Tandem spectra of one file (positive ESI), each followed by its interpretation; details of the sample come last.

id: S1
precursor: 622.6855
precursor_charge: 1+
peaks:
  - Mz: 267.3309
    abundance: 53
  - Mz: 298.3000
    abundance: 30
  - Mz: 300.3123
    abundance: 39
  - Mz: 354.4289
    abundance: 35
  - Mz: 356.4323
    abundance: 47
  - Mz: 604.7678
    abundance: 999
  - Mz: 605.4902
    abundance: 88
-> Best ion formula, uncertain: C42H88NO+. RT = 76.6 min

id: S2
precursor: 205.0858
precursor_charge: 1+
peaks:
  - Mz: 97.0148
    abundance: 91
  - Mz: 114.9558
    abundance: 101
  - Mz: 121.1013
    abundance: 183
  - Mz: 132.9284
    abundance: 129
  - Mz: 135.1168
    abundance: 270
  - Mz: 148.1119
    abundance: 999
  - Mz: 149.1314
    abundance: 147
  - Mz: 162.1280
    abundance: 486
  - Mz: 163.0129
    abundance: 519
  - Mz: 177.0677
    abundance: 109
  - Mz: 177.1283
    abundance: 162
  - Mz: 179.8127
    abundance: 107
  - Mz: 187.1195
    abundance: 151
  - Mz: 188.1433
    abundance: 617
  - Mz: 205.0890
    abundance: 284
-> Unknown. RT = 76.7 min

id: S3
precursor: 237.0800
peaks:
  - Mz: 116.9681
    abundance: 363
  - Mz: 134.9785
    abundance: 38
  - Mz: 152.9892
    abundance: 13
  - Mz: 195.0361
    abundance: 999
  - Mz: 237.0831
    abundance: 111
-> Likely calcium adduct ion: CaC8H21O3S+. RT = 76.8 min

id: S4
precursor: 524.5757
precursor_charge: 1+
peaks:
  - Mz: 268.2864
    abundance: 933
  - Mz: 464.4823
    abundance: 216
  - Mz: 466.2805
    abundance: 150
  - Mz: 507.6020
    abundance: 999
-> Best ion formula, uncertain: C35H74NO+. RT = 77.3 min

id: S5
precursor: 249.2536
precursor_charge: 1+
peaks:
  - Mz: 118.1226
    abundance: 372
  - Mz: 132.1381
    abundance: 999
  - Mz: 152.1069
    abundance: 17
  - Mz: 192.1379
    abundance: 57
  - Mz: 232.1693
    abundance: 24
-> By mass alone: 132.1381 C7H18NO+, 118.1226 C6H16NO+. RT = 77.3 min

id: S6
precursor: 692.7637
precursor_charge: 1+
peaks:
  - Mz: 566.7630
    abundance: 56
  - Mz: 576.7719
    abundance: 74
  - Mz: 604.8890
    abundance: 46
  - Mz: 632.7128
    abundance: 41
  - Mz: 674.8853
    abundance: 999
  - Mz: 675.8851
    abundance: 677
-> Reads as inorganic or metal-containing ion. A better scan would help confirm this. RT = 77.4 min

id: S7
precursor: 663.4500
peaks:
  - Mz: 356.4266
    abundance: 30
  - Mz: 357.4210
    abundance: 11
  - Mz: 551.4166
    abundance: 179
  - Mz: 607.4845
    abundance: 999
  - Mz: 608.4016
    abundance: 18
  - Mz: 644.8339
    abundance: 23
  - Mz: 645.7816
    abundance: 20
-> Composition C42H64O4P+; not identified further. A better scan would help confirm this. Much of the strong signal is not assigned to this ion. RT = 77.5 min

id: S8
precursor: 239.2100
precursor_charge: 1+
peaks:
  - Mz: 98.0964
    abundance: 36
    assignment: "C6H12N+"
  - Mz: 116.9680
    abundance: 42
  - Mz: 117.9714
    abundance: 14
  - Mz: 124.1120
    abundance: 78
    assignment: "C8H14N+"
  - Mz: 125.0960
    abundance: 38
    assignment: "C8H13O+"
  - Mz: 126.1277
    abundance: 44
    assignment: "C8H16N+"
  - Mz: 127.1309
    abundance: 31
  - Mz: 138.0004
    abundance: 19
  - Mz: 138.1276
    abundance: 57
    assignment: "C9H16N+"
  - Mz: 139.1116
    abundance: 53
    assignment: "C9H15O+"
  - Mz: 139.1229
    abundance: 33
    assignment: "C8H15N2+"
  - Mz: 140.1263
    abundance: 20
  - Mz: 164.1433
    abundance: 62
    assignment: "C11H18N+ loss of C3H9NO"
  - Mz: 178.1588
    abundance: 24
    assignment: "C12H20N+ loss of C2H7NO"
  - Mz: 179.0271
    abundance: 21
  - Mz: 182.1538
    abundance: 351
    assignment: "C11H20NO+ loss of C3H7N"
  - Mz: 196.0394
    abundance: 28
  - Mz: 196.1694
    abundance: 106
    assignment: "C12H22NO+ loss of C2H5N"
  - Mz: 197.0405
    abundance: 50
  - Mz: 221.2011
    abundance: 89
    assignment: "C14H25N2+ loss of H2O"
  - Mz: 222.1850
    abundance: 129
    assignment: "C14H24NO+ loss of NH3"
  - Mz: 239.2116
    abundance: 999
    assignment: "C14H27N2O+ precursor"
-> Ion C14H27N2O+, likely [M+H]+ of C14H26N2O; structure open. RT = 77.5 min

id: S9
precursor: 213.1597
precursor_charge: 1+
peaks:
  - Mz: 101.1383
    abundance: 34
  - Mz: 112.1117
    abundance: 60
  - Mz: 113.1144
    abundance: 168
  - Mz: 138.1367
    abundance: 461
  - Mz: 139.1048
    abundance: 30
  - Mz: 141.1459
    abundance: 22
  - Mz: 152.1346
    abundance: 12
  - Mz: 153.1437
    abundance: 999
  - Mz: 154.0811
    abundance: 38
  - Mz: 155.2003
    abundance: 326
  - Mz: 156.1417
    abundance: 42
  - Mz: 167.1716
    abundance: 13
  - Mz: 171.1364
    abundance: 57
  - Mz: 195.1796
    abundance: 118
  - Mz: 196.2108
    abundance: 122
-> Best ion formula, uncertain: C11H21N2O2+. Much of the strong signal is not assigned to this ion. RT = 77.6 min

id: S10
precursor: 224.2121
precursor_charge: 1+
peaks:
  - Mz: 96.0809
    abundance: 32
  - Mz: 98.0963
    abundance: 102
    assignment: "C6H12N+"
  - Mz: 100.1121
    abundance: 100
    assignment: "C6H14N+"
  - Mz: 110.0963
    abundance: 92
    assignment: "C7H12N+"
  - Mz: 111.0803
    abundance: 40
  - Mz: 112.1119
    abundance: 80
    assignment: "C7H14N+"
  - Mz: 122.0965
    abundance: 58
    assignment: "C8H12N+"
  - Mz: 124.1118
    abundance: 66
    assignment: "C8H14N+"
  - Mz: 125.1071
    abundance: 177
    assignment: "C7H13N2+ loss of C6H13N"
  - Mz: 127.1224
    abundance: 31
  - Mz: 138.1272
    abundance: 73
    assignment: "C9H16N+ loss of C4H10N2"
  - Mz: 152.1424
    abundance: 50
    assignment: "C10H18N+ loss of C3H8N2"
  - Mz: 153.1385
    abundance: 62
    assignment: "C9H17N2+ loss of C4H9N"
  - Mz: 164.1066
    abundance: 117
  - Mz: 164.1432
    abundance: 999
    assignment: "C11H18N+ loss of C2H8N2"
  - Mz: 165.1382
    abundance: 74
    assignment: "C10H17N2+ loss of C3H9N"
  - Mz: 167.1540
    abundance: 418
    assignment: "C10H19N2+ loss of C3H7N"
  - Mz: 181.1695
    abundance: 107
    assignment: "C11H21N2+ loss of C2H5N"
  - Mz: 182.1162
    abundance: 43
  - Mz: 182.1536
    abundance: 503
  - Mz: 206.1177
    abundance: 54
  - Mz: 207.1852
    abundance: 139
    assignment: "C13H23N2+ loss of NH3"
-> Ion C13H26N3+, likely [M+H]+ of C13H25N3; structure open. RT = 77.6 min.
Candidates for C13H25N3 [M+H]+, with the chance of each: CC(C)C1N2CC3(C)CN1CC(C)(C2)C3N, p=11%; none of these, p=89%

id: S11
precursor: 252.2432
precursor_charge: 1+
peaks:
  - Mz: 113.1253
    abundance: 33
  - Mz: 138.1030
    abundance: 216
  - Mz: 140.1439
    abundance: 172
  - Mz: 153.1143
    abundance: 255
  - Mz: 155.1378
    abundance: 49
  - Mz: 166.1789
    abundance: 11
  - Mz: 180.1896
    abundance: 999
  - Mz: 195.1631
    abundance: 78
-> Composition C15H30N3+; not identified further. A better scan would help confirm this. Much of the strong signal is not assigned to this ion. RT = 77.6 min

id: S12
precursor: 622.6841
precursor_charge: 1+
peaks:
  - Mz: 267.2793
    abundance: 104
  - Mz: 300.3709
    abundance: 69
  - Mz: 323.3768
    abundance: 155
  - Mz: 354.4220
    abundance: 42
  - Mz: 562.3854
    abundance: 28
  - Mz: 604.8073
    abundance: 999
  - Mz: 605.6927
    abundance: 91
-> Best ion formula, uncertain: C42H88NO+. A better scan would help confirm this. RT = 77.7 min

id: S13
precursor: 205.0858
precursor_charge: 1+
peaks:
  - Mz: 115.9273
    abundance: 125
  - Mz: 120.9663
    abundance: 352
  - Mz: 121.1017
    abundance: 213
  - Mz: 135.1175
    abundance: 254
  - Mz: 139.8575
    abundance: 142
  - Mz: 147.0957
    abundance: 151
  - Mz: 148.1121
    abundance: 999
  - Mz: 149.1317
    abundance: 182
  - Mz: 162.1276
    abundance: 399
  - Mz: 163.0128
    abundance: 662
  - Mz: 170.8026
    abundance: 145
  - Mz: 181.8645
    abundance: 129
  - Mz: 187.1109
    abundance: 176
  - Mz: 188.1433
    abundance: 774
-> Best ion formula, uncertain: C12H13O3+. A better scan would help confirm this. RT = 77.8 min

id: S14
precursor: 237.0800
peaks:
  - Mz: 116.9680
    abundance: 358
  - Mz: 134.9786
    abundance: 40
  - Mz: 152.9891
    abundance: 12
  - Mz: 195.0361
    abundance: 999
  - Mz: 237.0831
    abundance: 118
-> Likely calcium adduct ion: CaC8H21O3S+. RT = 77.8 min

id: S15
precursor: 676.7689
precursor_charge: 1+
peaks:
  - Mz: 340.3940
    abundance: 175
    assignment: "C23H50N+"
  - Mz: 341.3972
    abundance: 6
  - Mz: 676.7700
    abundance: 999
    assignment: "C47H98N+ precursor"
-> Best ion formula, uncertain: C47H98N+. RT = 77.9 min

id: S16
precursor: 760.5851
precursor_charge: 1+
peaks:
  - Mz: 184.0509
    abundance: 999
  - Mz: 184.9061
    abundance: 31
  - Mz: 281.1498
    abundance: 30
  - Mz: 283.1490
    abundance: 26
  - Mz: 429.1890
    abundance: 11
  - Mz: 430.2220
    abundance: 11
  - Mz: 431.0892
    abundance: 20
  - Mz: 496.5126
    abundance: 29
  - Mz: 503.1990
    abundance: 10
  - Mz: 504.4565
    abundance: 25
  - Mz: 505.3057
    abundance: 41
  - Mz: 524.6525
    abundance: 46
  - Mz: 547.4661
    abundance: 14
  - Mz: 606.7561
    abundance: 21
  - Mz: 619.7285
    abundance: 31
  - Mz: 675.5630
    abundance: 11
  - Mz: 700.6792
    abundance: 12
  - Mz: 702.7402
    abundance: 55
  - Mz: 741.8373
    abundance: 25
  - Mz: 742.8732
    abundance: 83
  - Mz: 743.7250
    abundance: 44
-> Best ion formula, uncertain: C42H83NO8P+. Likely class: Glycerophospholipids. RT = 78.0 min

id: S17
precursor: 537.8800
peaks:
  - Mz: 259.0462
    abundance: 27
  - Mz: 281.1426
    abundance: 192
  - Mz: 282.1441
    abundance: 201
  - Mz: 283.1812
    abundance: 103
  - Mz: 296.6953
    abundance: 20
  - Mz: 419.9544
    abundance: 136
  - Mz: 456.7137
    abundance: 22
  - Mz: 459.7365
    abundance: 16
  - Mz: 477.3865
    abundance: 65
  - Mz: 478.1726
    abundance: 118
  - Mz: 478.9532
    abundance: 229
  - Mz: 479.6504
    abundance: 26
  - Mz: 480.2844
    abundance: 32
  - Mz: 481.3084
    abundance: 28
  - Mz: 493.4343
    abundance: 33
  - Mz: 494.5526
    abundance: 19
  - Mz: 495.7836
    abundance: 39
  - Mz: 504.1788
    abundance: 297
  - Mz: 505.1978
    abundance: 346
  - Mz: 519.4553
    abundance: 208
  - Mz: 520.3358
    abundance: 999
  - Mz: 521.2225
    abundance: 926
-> Reads as inorganic or metal-containing ion. A better scan would help confirm this. RT = 78.1 min

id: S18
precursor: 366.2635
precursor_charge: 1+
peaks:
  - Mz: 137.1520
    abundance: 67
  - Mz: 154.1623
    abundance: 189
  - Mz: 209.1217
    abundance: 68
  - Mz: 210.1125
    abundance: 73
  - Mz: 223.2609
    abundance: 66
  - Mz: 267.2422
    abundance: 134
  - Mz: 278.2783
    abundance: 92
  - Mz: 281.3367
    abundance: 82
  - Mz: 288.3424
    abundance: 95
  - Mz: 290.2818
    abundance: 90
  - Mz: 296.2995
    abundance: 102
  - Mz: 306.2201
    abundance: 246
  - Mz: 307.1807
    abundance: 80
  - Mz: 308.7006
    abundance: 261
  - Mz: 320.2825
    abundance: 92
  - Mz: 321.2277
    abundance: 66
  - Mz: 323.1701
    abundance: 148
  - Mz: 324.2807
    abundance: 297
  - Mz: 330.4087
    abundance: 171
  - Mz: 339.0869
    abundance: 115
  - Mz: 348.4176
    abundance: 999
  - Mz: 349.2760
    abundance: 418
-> Best ion formula, uncertain: C21H36NO4+. Much of the strong signal is not assigned to this ion. RT = 78.2 min

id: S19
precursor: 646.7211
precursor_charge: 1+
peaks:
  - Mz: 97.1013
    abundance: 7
    assignment: "C7H13+"
  - Mz: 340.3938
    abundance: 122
    assignment: "C23H50N+"
  - Mz: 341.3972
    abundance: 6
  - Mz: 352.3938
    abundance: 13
    assignment: "C24H50N+"
  - Mz: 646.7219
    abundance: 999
    assignment: "C45H92N+ precursor"
-> Best ion formula, uncertain: C45H92N+. RT = 78.2 min.
Candidates for C45H91N [M+H]+, with the chance of each: CCCCCCCCC=CCCCCCCCCCCCCN(C)CCCCCCCCCCCCCCCCCCCCCC (in silico), p=11%; none of these, p=89%

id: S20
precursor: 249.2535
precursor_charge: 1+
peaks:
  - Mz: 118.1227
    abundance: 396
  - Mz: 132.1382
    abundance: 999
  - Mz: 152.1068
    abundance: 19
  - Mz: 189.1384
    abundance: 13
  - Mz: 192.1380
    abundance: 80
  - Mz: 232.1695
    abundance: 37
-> By mass alone: 132.1382 C7H18NO+, 118.1227 C6H16NO+. RT = 78.4 min

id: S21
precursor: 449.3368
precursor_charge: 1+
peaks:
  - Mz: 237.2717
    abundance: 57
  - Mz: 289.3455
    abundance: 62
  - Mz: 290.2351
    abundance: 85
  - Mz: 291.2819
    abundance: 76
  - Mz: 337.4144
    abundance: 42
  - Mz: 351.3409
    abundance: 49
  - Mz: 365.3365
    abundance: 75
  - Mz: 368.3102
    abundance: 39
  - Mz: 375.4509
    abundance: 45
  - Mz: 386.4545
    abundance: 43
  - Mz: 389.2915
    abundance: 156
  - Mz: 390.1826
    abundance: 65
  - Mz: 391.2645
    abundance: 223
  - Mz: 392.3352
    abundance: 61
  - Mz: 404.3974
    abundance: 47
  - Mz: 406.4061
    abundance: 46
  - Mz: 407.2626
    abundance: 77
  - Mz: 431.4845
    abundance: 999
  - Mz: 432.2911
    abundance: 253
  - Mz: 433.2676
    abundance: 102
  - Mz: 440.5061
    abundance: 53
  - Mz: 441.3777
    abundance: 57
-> Best ion formula, uncertain: C26H45N2O4+. A better scan would help confirm this. Much of the strong signal is not assigned to this ion. RT = 78.5 min

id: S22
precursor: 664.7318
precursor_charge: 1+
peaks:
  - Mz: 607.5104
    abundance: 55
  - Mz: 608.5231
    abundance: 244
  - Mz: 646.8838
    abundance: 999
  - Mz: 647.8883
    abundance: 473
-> Reads as inorganic or metal-containing ion. RT = 78.5 min

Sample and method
Source: Homo sapiens
Acquired on: LTQ Orbitrap Velos
Sample: treatment: mock infection; material: primary human airway epithelial cells; method: lipidomics LC-MS/MS positive mode, HSS T3 column, LTQ Orbitrap Velos; time: 0 h
Dataset: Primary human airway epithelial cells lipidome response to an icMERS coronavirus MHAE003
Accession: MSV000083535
